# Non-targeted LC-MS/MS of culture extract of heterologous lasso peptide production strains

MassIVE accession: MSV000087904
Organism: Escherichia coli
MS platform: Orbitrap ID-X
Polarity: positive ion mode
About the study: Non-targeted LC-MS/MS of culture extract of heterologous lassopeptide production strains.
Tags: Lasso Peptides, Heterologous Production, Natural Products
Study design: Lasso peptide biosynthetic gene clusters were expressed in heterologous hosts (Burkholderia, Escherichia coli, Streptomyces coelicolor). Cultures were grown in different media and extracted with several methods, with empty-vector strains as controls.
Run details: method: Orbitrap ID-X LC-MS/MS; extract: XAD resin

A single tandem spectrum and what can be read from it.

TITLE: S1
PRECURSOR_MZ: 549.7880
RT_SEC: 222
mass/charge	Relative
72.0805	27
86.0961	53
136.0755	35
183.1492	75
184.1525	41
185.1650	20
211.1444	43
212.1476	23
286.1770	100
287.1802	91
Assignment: By mass alone: 136.0755 C8H10NO+, 86.0961 C5H12N+, 72.0805 C4H10N+. Possible markers: 136.0755 (tyrosine immonium), 86.0961 (leucine or isoleucine immonium).
